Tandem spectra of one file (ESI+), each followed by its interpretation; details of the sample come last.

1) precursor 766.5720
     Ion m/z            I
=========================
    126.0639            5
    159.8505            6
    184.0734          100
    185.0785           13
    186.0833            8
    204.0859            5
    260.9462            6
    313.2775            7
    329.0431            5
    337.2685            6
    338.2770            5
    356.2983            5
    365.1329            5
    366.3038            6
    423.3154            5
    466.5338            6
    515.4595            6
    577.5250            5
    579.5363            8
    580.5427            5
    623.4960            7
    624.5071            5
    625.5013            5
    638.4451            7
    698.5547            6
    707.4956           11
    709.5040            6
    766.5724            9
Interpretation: Best ion formula, uncertain: C44H81NO7P+. Class: Glycerophospholipids. Estimated probability 0.87. Elutes at 8.7 min.
Fragment ions: 766.5724: C44H81NO7P+ precursor | 580.5427: C40H70NO+ | 579.5363: C37H71O4+ | 515.4595: C31H64O3P+ | 466.5338: C32H68N+

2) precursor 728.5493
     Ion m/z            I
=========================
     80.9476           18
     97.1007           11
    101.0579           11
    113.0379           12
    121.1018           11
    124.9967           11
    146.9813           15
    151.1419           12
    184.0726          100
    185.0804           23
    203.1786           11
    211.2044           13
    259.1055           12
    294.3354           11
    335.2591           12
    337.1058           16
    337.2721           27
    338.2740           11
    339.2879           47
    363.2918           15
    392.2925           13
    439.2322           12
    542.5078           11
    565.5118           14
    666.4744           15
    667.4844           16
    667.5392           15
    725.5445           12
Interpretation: Small ions: 121.1018 C9H13+, 113.0379 C9H5+, 97.1007 C7H13+. No formula scored well. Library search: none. Elutes at 9.8 min.

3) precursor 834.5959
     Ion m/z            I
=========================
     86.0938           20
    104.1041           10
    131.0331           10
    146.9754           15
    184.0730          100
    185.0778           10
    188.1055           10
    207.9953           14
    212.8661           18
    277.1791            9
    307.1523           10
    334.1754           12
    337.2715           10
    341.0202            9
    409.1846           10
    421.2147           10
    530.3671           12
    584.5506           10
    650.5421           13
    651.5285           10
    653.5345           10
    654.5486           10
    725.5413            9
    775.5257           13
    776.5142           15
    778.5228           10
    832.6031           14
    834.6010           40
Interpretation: Best ion formula, uncertain: C48H85NO8P+. Estimated probability 0.57. Elutes at 8.9 min.
Fragment ions: 834.6010: C48H85NO8P+ precursor | 775.5257: C45H76O8P+ (loss of C3H9N) | 654.5486: C42H72NO4+ | 337.2715: C21H37O3+ | 334.1754: C15H29NO5P+ | 307.1523: C17H23O5+ | 277.1791: C17H25O3+ | 131.0331: C5H7O4+

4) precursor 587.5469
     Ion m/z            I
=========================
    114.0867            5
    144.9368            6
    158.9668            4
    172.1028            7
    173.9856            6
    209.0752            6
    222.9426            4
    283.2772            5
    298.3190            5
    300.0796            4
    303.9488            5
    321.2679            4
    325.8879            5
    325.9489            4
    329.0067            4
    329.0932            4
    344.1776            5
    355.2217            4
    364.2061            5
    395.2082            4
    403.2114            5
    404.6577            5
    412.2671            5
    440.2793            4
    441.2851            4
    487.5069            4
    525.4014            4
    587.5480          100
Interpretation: Best ion formula, uncertain: C36H72N2NaO2+. This ion alone may not settle the call. Elutes at 10.4 min.

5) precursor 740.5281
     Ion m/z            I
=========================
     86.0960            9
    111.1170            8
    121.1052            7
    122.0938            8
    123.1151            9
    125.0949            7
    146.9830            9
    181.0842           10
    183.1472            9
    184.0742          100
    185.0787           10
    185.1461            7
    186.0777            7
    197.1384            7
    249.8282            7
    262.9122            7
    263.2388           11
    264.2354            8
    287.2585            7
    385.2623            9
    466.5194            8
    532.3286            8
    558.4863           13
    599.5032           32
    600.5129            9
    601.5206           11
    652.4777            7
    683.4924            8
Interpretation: Small ions: 111.1170 C8H15+, 86.0960 C5H12N+. No formula scored well. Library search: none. Elutes at 9.5 min.

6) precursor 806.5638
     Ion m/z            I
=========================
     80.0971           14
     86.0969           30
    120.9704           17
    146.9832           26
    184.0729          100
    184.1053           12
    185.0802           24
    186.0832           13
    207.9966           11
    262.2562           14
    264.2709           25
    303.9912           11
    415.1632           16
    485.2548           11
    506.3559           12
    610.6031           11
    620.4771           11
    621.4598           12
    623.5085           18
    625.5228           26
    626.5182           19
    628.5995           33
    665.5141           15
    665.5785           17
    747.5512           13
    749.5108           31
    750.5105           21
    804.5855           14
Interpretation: Ion C46H81NO8P+, likely [M+H]+ of C46H80NO8P; structure open. A better scan would help confirm this. Estimated probability 0.83. Elutes at 9.9 min.
Fragment ions: 750.5105: C42H73NO8P+ (loss of C4H8) | 749.5108: C43H74O8P+ (loss of C3H7N) | 747.5512: C44H78NO6P+• | 628.5995: C42H78NO2+ | 610.6031: C43H78O+• | 485.2548: C24H40NO7P+• | 185.0802: C9H13O4+ | 146.9832: C4H4O4P+ | 86.0969: C5H12N+

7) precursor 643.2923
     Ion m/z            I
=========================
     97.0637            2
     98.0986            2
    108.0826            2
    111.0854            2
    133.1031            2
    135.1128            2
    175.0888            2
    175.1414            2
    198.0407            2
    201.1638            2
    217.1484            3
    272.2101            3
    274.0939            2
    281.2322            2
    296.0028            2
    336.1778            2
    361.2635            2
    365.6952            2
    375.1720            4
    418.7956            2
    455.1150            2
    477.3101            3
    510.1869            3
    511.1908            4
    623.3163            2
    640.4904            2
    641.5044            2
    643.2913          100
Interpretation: Best ion formula, uncertain: C33H50NaO7P2+. This ion alone may not settle the call. Elutes at 9.7 min.

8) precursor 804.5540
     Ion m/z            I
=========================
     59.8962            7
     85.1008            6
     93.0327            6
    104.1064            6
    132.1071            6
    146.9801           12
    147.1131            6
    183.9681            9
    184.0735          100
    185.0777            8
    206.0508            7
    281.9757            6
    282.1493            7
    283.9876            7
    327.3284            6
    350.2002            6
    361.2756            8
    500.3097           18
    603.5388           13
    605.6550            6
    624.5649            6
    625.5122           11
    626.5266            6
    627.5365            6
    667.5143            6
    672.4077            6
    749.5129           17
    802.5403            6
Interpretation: Probably PC 38:7, C46H78NO8P, as [M+H]+. Estimated probability 0.74. Elutes at 9.3 min.
Fragment ions: 749.5129: C43H74O8P+ (loss of C3H5N) | 627.5365: C41H71O4+ | 361.2756: C23H37O3+ | 282.1493: C18H20NO2+ | 104.1064: C5H14NO+ | 93.0327: C6H5O+ | 85.1008: C6H13+

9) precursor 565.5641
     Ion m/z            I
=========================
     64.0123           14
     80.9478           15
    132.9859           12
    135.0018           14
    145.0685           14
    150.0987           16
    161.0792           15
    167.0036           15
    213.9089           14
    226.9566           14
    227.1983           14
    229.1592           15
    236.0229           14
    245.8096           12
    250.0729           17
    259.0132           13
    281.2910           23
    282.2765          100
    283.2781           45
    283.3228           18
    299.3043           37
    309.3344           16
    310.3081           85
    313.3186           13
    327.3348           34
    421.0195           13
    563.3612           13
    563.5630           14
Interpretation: Best ion formula, uncertain: C36H73N2O2+. Much of the strong signal is not assigned to this ion. Elutes at 10.3 min.

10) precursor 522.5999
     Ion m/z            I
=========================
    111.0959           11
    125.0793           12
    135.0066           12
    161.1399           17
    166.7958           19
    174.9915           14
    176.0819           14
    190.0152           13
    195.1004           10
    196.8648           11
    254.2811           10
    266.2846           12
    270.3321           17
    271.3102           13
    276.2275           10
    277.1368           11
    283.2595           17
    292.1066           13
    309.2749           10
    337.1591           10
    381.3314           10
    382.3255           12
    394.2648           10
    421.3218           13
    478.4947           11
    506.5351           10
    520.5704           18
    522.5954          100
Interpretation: Best ion formula, uncertain: C36H76N+. A better scan would help confirm this. Much of the strong signal is not assigned to this ion. Elutes at 10.3 min.

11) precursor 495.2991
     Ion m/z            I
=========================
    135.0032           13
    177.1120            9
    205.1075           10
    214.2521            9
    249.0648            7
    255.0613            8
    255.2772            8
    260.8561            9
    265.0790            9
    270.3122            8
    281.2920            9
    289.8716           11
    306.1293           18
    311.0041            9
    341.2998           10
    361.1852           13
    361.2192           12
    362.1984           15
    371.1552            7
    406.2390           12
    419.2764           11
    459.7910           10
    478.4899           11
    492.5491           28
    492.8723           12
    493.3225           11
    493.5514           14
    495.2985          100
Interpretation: Composition C29H45NaO3P+; not identified further. This ion alone may not settle the call. Elutes at 9.7 min.

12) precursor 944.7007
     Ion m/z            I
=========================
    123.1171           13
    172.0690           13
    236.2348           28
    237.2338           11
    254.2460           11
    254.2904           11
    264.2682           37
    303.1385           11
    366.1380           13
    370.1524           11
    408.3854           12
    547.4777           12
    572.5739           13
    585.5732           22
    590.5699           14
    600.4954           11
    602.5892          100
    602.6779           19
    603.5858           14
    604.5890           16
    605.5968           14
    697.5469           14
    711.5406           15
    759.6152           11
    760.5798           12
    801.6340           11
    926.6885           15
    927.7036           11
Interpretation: Tentatively the lipid Hex2Cer 40:2;O2 (C52H97NO13, [M+H]+). Estimated probability 0.72. Elutes at 9.2 min.
Fragment ions: 927.7036: C52H97NO12+• | 926.6885: C52H96NO12+ (loss of H2O) | 711.5406: C41H75O9+ | 697.5469: C37H77O11+ | 602.5892: C40H76NO2+ | 572.5739: C39H74NO+ | 408.3854: C26H50NO2+ | 366.1380: C14H24NO10+ | 303.1385: C21H19O2+ | 264.2682: C18H34N+ | 254.2460: C16H32NO+ | 123.1171: C9H15+

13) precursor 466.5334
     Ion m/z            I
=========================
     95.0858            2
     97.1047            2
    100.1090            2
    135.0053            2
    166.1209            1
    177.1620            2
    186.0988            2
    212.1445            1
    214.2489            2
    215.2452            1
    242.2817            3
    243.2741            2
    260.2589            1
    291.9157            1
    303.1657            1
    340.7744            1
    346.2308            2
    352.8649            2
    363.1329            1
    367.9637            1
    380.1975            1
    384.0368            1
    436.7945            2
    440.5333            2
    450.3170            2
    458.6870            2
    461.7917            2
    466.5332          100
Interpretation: Best ion formula, uncertain: C32H68N+. Elutes at 9.6 min.

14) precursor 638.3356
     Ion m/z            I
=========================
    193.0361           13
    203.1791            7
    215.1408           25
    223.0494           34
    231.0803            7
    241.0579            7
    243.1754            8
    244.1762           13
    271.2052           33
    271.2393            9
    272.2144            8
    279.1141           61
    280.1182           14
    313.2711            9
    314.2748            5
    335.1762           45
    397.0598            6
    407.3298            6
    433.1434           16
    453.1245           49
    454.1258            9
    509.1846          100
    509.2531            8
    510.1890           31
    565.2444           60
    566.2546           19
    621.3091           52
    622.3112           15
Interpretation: Best ion formula, uncertain: C33H54NO7P2+. Estimated probability 0.58. Elutes at 9.7 min.
Possible structures for C33H50O7P2 [M+NH4]+ (probability): 12% CC(C)(C)c1ccc(OP2OCC3(CO2)COP(=O)(Oc2ccc(C(C)(C)C)cc2C(C)(C)C)OC3)c(C(C)(C)C)c1 | 88% none of these
Fragment ions: 621.3091: C33H51O7P2+ (loss of NH3) | 566.2546: C29H44O7P2+• | 565.2444: C29H43O7P2+ (loss of C4H11N) | 509.1846: C25H35O7P2+ | 453.1245: C21H27O7P2+ | 397.0598: C17H19O7P2+ | 279.1141: C15H20O3P+ | 271.2052: C19H27O+ | 243.1754: C17H23O+ | 231.0803: C17H11O+ | 223.0494: C4H17O6P2+ | 203.1791: C15H23+ | 193.0361: C9H7NO4+•

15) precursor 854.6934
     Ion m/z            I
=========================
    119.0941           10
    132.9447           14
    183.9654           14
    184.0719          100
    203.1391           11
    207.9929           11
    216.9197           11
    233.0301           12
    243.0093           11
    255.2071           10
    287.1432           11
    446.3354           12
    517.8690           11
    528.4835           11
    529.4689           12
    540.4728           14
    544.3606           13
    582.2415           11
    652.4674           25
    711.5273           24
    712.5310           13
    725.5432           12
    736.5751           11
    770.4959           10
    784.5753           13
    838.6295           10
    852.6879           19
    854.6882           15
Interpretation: Best ion formula, uncertain: C50H97NO7P+. A better scan would help confirm this. Elutes at 9.2 min.

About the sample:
Sample origin: Homo sapiens
Mass spectrometer: maXis
Preparation in this study: Sputum thawed, extracted with ethyl acetate/methanol or ethanol, diluted in methanol with ampicillin standard; UPLC Kinetex C18 column, 0.1% formic acid water/acetonitrile gradient, Bruker maXis impact qTOF.
Material: sputum
Method: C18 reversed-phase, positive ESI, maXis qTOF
Data set: Cross Sectional CF Sputum Samples
Keywords: cystic fibrosis, sputum
MassIVE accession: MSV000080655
